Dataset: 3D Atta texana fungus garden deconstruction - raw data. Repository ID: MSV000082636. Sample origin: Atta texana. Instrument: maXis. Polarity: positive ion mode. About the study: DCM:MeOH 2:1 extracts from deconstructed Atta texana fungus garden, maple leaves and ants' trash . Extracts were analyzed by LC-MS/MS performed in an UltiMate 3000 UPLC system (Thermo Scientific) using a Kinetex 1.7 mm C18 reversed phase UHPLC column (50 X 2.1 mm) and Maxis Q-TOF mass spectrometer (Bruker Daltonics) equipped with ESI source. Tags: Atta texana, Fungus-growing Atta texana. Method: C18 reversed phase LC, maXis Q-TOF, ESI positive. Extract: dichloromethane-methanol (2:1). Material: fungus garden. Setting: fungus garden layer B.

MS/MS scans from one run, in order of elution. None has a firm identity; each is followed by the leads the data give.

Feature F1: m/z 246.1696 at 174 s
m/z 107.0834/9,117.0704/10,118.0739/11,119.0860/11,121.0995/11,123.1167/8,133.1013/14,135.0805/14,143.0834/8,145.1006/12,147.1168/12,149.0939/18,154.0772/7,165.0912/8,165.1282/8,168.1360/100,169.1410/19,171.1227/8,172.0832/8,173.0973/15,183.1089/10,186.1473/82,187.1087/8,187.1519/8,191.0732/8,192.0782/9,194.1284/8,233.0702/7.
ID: Best ion formula, uncertain: C12H24NO4+.

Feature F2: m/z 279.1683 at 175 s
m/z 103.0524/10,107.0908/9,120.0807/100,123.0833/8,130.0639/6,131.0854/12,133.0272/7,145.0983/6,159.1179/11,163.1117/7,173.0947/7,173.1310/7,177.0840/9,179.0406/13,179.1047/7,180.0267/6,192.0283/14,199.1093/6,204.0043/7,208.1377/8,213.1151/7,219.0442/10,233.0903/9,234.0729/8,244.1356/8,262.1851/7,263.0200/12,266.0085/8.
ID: Tentatively H-Phe-Leu-OH, CC(C)CC(NC(=O)C(N)Cc1ccccc1)C(=O)O or a related isomer (C15H22N2O3, [M+H]+). Class: Carboxylic acids and derivatives. A better scan would help confirm this. (p = 0.54).
Peak formulas, by exact mass: 163.1117 = C11H15O+; 131.0854 = C10H11+; 120.0807 = C8H10N+

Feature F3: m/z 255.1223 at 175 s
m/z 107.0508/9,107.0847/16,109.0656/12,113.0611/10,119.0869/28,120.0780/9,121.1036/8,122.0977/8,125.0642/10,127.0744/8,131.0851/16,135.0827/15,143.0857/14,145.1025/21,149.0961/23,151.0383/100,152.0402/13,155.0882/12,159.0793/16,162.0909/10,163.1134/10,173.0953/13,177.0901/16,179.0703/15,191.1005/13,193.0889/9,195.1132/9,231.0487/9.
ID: Best ion formula, uncertain: C13H19O5+. (p = 0.78).
Peak formulas, by exact mass: 179.0703 = C10H11O3+ (C3H8O2 lost); 177.0901 = C11H13O2+ (C2H6O3 lost); 173.0953 = C12H13O+ (CH6O4 lost); 151.0383 = C8H7O3+; 149.0961 = C10H13O+; 143.0857 = C11H11+; 131.0851 = C10H11+; 127.0744 = C7H11O2+; 109.0656 = C7H9O+; 107.0847 = C8H11+

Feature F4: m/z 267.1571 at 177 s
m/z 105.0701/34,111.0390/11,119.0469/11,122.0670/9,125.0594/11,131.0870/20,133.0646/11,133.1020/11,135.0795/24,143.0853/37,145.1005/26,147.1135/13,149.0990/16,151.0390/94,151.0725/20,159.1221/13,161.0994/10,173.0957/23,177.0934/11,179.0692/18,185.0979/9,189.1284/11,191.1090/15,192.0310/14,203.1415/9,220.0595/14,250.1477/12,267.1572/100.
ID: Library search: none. Formula: undetermined. Fragments with one fitting formula: 145.1005 C11H13+.

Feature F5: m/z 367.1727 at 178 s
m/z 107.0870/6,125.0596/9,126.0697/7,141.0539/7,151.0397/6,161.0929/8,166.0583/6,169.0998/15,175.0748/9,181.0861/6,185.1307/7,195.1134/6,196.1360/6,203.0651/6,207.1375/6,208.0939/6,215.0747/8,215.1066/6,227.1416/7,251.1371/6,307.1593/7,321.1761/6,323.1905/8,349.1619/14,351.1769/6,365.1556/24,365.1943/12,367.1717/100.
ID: Best ion formula, uncertain: C17H28NaO7+. A better scan would help confirm this.

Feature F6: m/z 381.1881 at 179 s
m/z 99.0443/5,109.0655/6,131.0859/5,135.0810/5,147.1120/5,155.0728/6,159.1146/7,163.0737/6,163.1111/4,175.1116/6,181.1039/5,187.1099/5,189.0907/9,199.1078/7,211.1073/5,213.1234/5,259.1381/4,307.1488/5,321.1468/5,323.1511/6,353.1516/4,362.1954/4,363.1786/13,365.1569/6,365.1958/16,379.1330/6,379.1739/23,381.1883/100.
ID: Best ion formula, uncertain: C18H30NaO7+. A better scan would help confirm this.

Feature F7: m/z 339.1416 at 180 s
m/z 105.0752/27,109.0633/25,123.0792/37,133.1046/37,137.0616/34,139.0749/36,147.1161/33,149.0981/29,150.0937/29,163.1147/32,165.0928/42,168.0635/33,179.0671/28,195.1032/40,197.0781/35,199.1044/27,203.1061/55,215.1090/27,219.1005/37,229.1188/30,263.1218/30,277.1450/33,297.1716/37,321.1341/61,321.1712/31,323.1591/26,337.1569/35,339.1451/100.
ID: Best ion formula, uncertain: C15H24NaO7+. A better scan would help confirm this.

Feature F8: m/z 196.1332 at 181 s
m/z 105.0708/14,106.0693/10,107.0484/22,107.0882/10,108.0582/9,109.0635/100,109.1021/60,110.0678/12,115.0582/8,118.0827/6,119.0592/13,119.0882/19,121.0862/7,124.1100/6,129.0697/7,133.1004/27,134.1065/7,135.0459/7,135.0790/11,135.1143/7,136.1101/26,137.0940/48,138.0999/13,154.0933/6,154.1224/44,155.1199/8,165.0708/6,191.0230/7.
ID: Composition C11H18NO2+; not identified further. A better scan would help confirm this.

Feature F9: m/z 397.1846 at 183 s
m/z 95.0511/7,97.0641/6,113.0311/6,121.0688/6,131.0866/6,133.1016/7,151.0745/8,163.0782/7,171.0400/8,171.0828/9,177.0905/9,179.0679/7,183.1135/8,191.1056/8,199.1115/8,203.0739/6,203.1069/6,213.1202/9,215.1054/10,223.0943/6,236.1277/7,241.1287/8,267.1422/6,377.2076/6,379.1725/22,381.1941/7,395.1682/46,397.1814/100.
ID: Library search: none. Formula: undetermined. Fragments with one fitting formula: 171.0400 C6H7N2O4+, 133.1016 C10H13+.

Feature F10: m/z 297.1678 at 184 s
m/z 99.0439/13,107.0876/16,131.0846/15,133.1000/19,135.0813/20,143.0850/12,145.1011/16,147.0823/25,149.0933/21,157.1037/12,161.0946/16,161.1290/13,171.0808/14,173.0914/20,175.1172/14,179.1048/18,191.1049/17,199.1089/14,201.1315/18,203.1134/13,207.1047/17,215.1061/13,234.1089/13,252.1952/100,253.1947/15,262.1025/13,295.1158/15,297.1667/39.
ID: Best ion formula, uncertain: C16H25O5+. A better scan would help confirm this. Much of the strong signal is not assigned to this ion.

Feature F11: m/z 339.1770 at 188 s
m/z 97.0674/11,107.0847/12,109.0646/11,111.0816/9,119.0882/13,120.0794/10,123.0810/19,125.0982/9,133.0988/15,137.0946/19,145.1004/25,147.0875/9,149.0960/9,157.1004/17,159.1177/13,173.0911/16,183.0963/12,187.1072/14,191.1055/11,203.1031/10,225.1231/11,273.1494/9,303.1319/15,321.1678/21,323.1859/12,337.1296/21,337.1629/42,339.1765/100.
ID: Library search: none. Formula: undetermined. Mass differences fit H2O to 321.1678. Fragments with one fitting formula: 173.0911 C7H13N2O3+, 157.1004 C12H13+, 149.0960 C10H13O+, 145.1004 C11H13+, 123.0810 C8H11O+, 107.0847 C8H11+.

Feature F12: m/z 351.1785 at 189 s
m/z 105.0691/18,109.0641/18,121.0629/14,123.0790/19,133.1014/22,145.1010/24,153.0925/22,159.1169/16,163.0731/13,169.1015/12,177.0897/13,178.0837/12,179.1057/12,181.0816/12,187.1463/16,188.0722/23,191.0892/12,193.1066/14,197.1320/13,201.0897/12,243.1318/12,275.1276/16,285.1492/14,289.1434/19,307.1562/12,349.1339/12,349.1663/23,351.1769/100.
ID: Best ion formula, uncertain: C17H28NaO6+. A better scan would help confirm this.

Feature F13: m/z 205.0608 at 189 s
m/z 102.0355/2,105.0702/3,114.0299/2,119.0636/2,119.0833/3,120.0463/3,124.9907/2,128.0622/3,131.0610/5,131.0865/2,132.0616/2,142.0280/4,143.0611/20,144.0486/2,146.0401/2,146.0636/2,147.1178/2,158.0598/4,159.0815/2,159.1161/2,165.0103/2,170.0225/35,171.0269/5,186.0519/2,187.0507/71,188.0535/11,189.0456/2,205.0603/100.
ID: Likely formula C10H8N2O3 ([M+H]+, ion C10H9N2O3+). A better scan would help confirm this. (p = 0.78).
Peak formulas, by exact mass: 205.0603 = precursor; 187.0507 = C10H7N2O2+ (H2O lost); 143.0611 = C9H7N2+ (CH2O3 lost); 131.0610 = C8H7N2+ (C2H2O3 lost)

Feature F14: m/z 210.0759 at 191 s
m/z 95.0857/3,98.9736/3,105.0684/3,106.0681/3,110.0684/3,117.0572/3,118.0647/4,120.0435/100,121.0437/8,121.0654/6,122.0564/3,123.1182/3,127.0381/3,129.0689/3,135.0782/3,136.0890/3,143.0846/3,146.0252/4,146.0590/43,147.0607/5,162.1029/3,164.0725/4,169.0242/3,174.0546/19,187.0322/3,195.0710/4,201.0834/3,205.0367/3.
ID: Likely formula C10H11NO4 ([M+H]+, ion C10H12NO4+). A better scan would help confirm this. (p = 0.76).
Possible structures for C10H11NO4 [M+H]+ (probability): 0.34 2-[[(2S)-2-Hydroxy-1-oxopropyl]amino]benzoic acid, CC(O)C(=O)Nc1ccccc1C(=O)O; 0.66 other
Peak formulas, by exact mass: 174.0546 = C10H8NO2+ (2 H2O lost); 146.0590 = C9H8NO+ (CH2O2 + H2O lost); 121.0654 = C8H9O+ (C2H3NO3 lost); 120.0435 = C7H6NO+ (C3H6O3 lost)

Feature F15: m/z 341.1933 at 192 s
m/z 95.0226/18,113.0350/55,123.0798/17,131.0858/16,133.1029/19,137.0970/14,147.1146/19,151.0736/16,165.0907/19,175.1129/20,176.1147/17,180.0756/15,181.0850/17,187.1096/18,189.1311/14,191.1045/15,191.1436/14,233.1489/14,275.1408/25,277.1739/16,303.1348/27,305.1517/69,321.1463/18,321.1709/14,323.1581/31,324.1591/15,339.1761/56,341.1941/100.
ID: Best ion formula, uncertain: C16H30NaO6+. This ion alone may not settle the call.

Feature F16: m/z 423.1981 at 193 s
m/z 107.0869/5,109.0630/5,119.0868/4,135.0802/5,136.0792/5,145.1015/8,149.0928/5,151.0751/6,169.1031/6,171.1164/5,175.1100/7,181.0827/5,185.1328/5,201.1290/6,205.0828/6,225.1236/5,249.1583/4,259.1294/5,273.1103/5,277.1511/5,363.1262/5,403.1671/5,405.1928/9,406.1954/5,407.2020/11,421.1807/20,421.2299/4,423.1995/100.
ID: Best ion formula, uncertain: C20H32NaO8+.

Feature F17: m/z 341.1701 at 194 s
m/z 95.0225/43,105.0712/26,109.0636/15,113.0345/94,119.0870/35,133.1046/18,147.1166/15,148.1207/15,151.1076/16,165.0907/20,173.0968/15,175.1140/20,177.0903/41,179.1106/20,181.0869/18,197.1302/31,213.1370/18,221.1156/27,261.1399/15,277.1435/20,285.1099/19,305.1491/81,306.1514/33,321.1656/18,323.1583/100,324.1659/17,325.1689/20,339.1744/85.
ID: Best ion formula, uncertain: C16H25N2O6+. A better scan would help confirm this.

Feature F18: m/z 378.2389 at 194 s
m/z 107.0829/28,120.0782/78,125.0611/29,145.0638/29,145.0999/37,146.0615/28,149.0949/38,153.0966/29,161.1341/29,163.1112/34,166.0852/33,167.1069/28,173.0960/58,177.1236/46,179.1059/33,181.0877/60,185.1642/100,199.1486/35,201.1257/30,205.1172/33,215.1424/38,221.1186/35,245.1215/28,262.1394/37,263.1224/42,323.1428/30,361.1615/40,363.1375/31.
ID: Likely formula C20H31N3O4 ([M+H]+, ion C20H32N3O4+). A better scan would help confirm this. (p = 0.85).
Possible structures for C20H31N3O4 [M+H]+ (probability): 0.05 Val-Ile-Phe, CCC(C)C(NC(=O)C(N)C(C)C)C(=O)NC(Cc1ccccc1)C(=O)O; 0.05 Val-Leu-Phe, CC(C)CC(NC(=O)C(N)C(C)C)C(=O)NC(Cc1ccccc1)C(=O)O; 0.04 Leu-Val-Phe, CC(C)CC(N)C(=O)NC(C(=O)NC(Cc1ccccc1)C(=O)O)C(C)C; 0.03 Ile-Val-Phe, CCC(C)C(N)C(=O)NC(C(=O)NC(Cc1ccccc1)C(=O)O)C(C)C; 0.83 other
Peak formulas, by exact mass: 215.1424 = C15H19O+; 205.1172 = C8H17N2O4+; 201.1257 = C12H15N3+•; 199.1486 = C15H19+; 185.1642 = C10H21N2O+; 181.0877 = C13H11N+•; 179.1059 = C11H15O2+; 177.1236 = C7H17N2O3+; 173.0960 = C12H13O+; 167.1069 = C10H15O2+; 166.0852 = C9H12NO2+; 163.1112 = C11H15O+; 149.0949 = C8H11N3+•; 145.0638 = C10H9O+

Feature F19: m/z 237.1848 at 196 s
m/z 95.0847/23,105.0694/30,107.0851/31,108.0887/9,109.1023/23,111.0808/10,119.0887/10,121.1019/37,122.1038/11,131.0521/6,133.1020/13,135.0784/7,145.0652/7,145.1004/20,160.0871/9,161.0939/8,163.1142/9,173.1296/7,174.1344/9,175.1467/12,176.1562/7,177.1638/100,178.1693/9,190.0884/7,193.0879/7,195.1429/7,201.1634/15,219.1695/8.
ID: Composition C15H25O2+; not identified further. A better scan would help confirm this. (p = 0.98).
Peak formulas, by exact mass: 201.1634 = C15H21+ (2 H2O lost); 177.1638 = C13H21+ (C2H4O2 lost); 133.1020 = C10H13+; 121.1019 = C9H13+; 111.0808 = C7H11O+; 107.0851 = C8H11+; 105.0694 = C8H9+; 95.0847 = C7H11+
